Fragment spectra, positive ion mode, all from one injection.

{"id": "F1", "prec_mz": 419.1708, "x": [168.070, 204.078, 208.053, 231.096, 249.064, 249.111, 250.113, 290.165, 315.088, 330.111, 331.113, 336.164, 383.153, 401.167], "intensity": [12, 12, 12, 14, 16, 100, 21, 22, 18, 21, 13, 15, 16, 15], "ion": ["", "", "", "", "C9H13O8+", "C14H17O4+", "", "", "C17H15O6+", "", "", "", "C22H23O6+ (2 H2O lost)", ""]}
ID: Ion formula probably C22H27O8+. Retention 2.7 min.

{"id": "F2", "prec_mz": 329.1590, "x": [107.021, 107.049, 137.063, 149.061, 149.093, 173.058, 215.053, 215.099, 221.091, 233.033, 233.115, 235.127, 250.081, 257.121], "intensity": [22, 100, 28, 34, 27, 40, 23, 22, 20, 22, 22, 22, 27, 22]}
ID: Ion formula probably C16H25O7+. A better scan would help confirm this. Some main peaks are unassigned, so the spectrum may be mixed. Retention 2.6 min.

{"id": "F3", "prec_mz": 243.1590, "x": [82.073, 101.061, 107.087, 123.082, 125.097, 131.091, 143.107, 149.095, 207.102, 207.137, 225.116, 225.149, 231.126, 243.158], "intensity": [22, 28, 59, 29, 83, 24, 100, 33, 43, 26, 31, 23, 23, 95], "ion": ["", "C5H9O2+", "C8H11+", "C8H11O+", "C8H13O+", "", "C8H15O2+", "C10H13O+ (C3H10O3 lost)", "", "C13H19O2+ (2 H2O lost)", "", "C13H21O3+ (H2O lost)", "", "precursor"]}
ID: Ion formula probably C13H23O4+. Retention 2.9 min.

{"id": "F4", "prec_mz": 153.0554, "x": [91.058, 93.034, 94.074, 107.085, 110.034, 111.043, 125.061, 125.095, 126.069, 137.092, 153.056], "intensity": [9, 35, 5, 7, 9, 7, 48, 9, 10, 10, 100], "ion": ["", "C6H5O+ (C2H4O2 lost)", "", "", "", "C6H7O2+ (C2H2O lost)", "C7H9O2+ (CO lost)", "", "", "", "precursor"]}
ID: Likely formula C8H8O3 ([M+H]+, ion C8H9O3+). A better scan would help confirm this. Retention 2.5 min.
Structure candidates for C8H8O3 [M+H]+, most likely first: Vanillin, COc1cc(C=O)ccc1O 0.24; 3,4-di(ethylidene)oxolane-2,5-dione, CC=C1C(=O)OC(=O)C1=CC 0.05; 3,6-dimethylcyclohex-5-ene-1,2,4-trione, CC1=CC(=O)C(C)C(=O)C1=O 0.03; none of these 0.68

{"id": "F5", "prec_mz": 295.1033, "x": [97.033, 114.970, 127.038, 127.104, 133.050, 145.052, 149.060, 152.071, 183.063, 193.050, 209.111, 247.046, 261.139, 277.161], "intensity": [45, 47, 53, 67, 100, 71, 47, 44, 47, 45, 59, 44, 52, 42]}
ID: Ion formula probably C11H19O9+. A better scan would help confirm this. Some main peaks are unassigned, so the spectrum may be mixed. Retention 2.6 min.

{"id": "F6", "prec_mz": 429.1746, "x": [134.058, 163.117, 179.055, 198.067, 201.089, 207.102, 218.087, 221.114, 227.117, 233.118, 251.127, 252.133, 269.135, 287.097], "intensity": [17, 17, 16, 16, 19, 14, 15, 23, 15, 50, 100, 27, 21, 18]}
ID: Unassigned. Retention 2.7 min.

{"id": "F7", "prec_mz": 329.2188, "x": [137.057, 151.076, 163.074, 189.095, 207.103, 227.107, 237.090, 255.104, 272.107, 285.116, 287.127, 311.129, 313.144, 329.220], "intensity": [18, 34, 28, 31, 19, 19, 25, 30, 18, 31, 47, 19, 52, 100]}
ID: Ion formula probably C15H29N4O4+. A better scan would help confirm this. Some main peaks are unassigned, so the spectrum may be mixed. Retention 2.9 min.

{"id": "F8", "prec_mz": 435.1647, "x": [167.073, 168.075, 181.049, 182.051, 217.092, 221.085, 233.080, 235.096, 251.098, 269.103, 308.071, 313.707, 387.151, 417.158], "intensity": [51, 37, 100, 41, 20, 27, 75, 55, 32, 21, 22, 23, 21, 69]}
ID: Ion formula probably C22H27O9+. A better scan would help confirm this. Some main peaks are unassigned, so the spectrum may be mixed. Retention 2.9 min.

{"id": "F9", "prec_mz": 569.1865, "x": [163.076, 181.052, 183.057, 209.149, 219.109, 281.136, 283.154, 313.157, 317.099, 325.094, 326.101, 343.100, 374.100, 440.117], "intensity": [17, 100, 16, 14, 15, 16, 16, 16, 20, 16, 16, 42, 16, 15], "ion": ["C10H11O2+", "C9H9O4+", "", "", "", "C15H21O5+", "C15H23O5+", "C23H21O+", "C17H17O6+", "C15H17O8+", "", "C15H19O9+", "", ""]}
ID: Ion formula probably C26H33O14+. Retention 2.5 min.

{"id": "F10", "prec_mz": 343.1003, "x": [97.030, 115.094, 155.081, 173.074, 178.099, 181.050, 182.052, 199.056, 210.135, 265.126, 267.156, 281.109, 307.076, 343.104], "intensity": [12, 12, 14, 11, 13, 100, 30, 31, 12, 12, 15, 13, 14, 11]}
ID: Ion formula probably C15H19O9+. A better scan would help confirm this. Retention 2.8 min.

{"id": "F11", "prec_mz": 889.4059, "x": [161.132, 181.053, 187.113, 191.148, 229.123, 247.134, 265.143, 266.147, 267.147, 283.151, 445.209, 446.125, 584.161, 670.223], "intensity": [8, 8, 7, 7, 9, 15, 100, 16, 11, 12, 33, 7, 9, 8], "ion": ["C12H17+", "", "C13H15O+", "", "C15H17O2+", "C15H19O3+", "C15H21O4+", "", "", "", "C21H33O10+", "", "", ""]}
ID: Ion formula probably C42H65O20+. Another ion of the same compound would help confirm this. Retention 2.6 min.

{"id": "F12", "prec_mz": 183.0649, "x": [81.073, 94.033, 95.050, 121.136, 123.044, 124.046, 125.057, 125.098, 140.048, 155.069, 156.071, 165.092, 173.079, 183.066], "intensity": [6, 4, 10, 5, 34, 8, 5, 5, 12, 40, 8, 6, 7, 100], "ion": ["", "", "C6H7O+ (C3H4O3 lost)", "", "C7H7O2+ (C2H4O2 lost)", "", "", "", "", "C8H11O3+ (CO lost)", "", "", "", "precursor"]}
ID: Likely formula C9H10O4 ([M+H]+, ion C9H11O4+). A better scan would help confirm this. Retention 2.7 min.
Structure candidates for C9H10O4 [M+H]+, most likely first: Syringaldehyde, COc1cc(C=O)cc(OC)c1O 0.26; 5-hydroxy-2,4-dimethoxybenzaldehyde, COc1cc(OC)c(C=O)cc1O 0.03; 4-hydroxy-2,5-dimethoxybenzaldehyde, COc1cc(C=O)c(OC)cc1O 0.03; none of these 0.68

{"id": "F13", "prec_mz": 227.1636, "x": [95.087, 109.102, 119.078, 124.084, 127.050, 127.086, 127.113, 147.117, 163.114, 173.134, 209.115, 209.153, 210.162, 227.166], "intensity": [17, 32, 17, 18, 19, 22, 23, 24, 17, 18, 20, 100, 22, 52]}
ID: The ion is C13H23O3+. Retention 2.8 min.

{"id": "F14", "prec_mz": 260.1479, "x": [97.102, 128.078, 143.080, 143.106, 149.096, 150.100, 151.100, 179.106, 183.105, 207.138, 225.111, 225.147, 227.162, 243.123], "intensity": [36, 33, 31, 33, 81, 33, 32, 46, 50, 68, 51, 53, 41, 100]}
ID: Ion formula probably C12H22NO5+. A better scan would help confirm this. Some main peaks are unassigned, so the spectrum may be mixed. Retention 2.8 min.

{"id": "F15", "prec_mz": 297.1493, "x": [107.089, 133.068, 183.085, 187.117, 211.074, 223.076, 224.088, 233.096, 237.092, 258.082, 261.135, 279.138, 280.144, 297.147], "intensity": [15, 13, 18, 13, 14, 27, 21, 18, 44, 15, 18, 100, 13, 44], "ion": ["", "", "", "", "C14H11O2+ (C5H10O lost)", "C15H11O2+ (C4H10O lost)", "", "C17H13O+ (C2H8O2 lost)", "C16H13O2+ (C3H8O lost)", "", "", "C19H19O2+ (H2O lost)", "", "precursor"]}
ID: Ion formula probably C19H21O3+. Retention 2.8 min.
Structure candidates for C19H20O3 [M+H]+, most likely first: CC1CC2=C(O1)c1ccc3c(c1C(=O)C2=O)CCCC3(C)C 0.10; CC1CC2=C(O1)C(=O)c1c(ccc3c1CCCC3(C)C)C2=O 0.08; none of these 0.82

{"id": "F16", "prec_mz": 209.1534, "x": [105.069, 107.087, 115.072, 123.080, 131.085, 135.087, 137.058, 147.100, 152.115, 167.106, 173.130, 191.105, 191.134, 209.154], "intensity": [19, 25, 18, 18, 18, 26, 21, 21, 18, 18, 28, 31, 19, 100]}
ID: Ion formula probably C13H21O2+. Retention 2.6 min.

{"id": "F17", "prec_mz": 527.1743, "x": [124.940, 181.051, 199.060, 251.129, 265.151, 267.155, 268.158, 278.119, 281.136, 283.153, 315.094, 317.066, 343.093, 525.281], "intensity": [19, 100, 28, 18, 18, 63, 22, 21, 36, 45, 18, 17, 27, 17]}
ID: Ion formula probably C24H31O13+. A better scan would help confirm this. Retention 2.8 min.

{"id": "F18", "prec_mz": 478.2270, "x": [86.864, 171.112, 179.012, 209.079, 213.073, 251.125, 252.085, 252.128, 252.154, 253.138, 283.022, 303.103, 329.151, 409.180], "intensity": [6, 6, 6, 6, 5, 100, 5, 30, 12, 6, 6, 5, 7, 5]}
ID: Ion formula probably C21H36NO11+. A better scan would help confirm this. Some main peaks are unassigned, so the spectrum may be mixed. Retention 2.4 min.

{"id": "F19", "prec_mz": 175.0969, "x": [83.088, 93.069, 95.083, 111.080, 113.097, 129.096, 131.110, 132.068, 139.076, 140.082, 157.085, 157.975, 165.033, 175.096], "intensity": [8, 10, 12, 20, 12, 7, 9, 8, 15, 12, 34, 7, 8, 100], "ion": ["", "C7H9+ (CH6O4 lost)", "", "C7H11O+ (CH2O2 + H2O lost)", "C7H13O+ (CH2O3 lost)", "", "", "", "C8H11O2+ (2 H2O lost)", "", "C8H13O3+ (H2O lost)", "", "", "precursor"]}
ID: Likely formula C8H14O4 ([M+H]+, ion C8H15O4+). Retention 2.7 min.
Structure candidates for C8H14O4 [M+H]+, most likely first: 4-hydroxy-3-(2-hydroxypropyl)-5-methyloxolan-2-one, CC(O)CC1C(=O)OC(C)C1O 0.14; 2-[(2S,3R)-2-hydroxy-2-methyloxolan-3-yl]propanoic acid, CC(C(=O)O)C1CCOC1(C)O 0.03; none of these 0.83

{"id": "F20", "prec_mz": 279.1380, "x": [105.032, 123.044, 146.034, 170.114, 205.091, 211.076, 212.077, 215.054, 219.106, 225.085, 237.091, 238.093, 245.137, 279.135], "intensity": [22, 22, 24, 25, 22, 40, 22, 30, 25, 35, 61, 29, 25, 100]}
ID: Ion formula probably C19H19O2+. Some main peaks are unassigned, so the spectrum may be mixed. Retention 2.8 min.

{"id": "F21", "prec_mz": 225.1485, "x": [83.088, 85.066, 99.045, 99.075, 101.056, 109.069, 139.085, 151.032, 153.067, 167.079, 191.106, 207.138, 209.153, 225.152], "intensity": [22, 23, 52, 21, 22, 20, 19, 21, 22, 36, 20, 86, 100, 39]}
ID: The ion is C13H21O3+. Some main peaks are unassigned, so the spectrum may be mixed. Retention 2.7 min.

{"id": "F22", "prec_mz": 462.2322, "x": [111.044, 191.104, 193.085, 199.114, 201.126, 247.134, 248.137, 265.144, 265.183, 266.151, 268.157, 281.144, 283.155, 445.210], "intensity": [8, 7, 9, 9, 8, 18, 9, 100, 8, 8, 7, 7, 12, 10], "ion": ["C6H7O2+", "", "C11H13O3+", "C14H15O+", "C14H17O+", "C15H19O3+", "", "C15H21O4+", "", "", "C14H22NO4+", "", "C15H23O5+", "C21H33O10+ (NH3 lost)"]}
ID: Ion formula probably C21H36NO10+. A better scan would help confirm this. Retention 2.5 min.

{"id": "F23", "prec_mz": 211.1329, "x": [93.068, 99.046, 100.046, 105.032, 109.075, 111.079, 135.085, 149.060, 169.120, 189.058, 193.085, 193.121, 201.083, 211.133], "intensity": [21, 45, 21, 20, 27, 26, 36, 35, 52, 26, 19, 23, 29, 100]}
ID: Ion formula probably C12H19O3+. Retention 2.4 min.

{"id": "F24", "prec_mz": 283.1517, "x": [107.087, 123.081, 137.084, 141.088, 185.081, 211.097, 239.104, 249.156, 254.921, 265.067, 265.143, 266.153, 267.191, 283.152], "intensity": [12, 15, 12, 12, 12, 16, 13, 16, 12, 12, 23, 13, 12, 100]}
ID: Ion formula probably C15H23O5+. A better scan would help confirm this. Retention 2.5 min.

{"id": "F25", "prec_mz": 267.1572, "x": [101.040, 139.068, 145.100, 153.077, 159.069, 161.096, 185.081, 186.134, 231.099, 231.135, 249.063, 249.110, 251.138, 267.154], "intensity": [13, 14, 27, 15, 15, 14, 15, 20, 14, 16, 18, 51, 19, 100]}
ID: Neutral losses: 2 H2O to 231.135. Retention 2.5 min.

{"id": "F26", "prec_mz": 416.2268, "x": [77.061, 95.050, 99.043, 115.033, 123.116, 159.067, 192.093, 199.064, 216.123, 217.128, 242.145, 350.053, 414.657, 416.229], "intensity": [4, 5, 11, 5, 7, 12, 5, 5, 69, 13, 5, 6, 6, 100], "ion": ["C3H9O2+", "C6H7O+", "C5H7O2+", "", "C9H15+", "C7H11O4+", "", "", "C10H18NO4+", "", "", "", "", "precursor"]}
ID: Likely formula C20H33NO8 ([M+H]+, ion C20H34NO8+). A better scan would help confirm this. Retention 2.6 min.
Structure candidates for C20H33NO8 [M+H]+, most likely first: COC(=O)CCC(=O)OCCN1C(C)(C)CC(OC(=O)CCC(=O)O)CC1(C)C (in silico) 0.16; none of these 0.84

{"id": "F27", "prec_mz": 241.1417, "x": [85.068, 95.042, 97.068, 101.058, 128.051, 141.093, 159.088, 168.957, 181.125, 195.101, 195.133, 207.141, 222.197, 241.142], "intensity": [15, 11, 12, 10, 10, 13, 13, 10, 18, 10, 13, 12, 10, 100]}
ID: Ion formula probably C13H21O4+. A better scan would help confirm this. Retention 2.4 min.

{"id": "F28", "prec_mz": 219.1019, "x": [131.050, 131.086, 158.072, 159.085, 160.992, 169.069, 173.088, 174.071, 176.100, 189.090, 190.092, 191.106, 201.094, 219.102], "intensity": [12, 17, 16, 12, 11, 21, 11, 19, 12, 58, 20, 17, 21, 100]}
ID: The ion is C13H15O3+. Retention 2.8 min.

{"id": "F29", "prec_mz": 477.2099, "x": [118.087, 167.101, 176.053, 205.065, 219.068, 233.101, 237.090, 261.126, 279.140, 280.144, 297.149, 298.158, 299.126, 468.693], "intensity": [17, 19, 20, 17, 18, 20, 30, 35, 60, 23, 100, 21, 17, 18], "ion": ["", "", "", "C15H9O+", "C12H11O4+", "C10H17O6+", "C16H13O2+", "C19H17O+", "C19H19O2+", "", "C19H21O3+", "", "C18H19O4+", ""]}
ID: Ion formula probably C25H33O9+. Retention 2.8 min.

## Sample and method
Acquired on: maXis
Sample metadata: method: reverse phase C18, positive ESI, Maxis Impact II; run type: blank
Project: Lululemon clothes study
Keywords: clothes, beauty
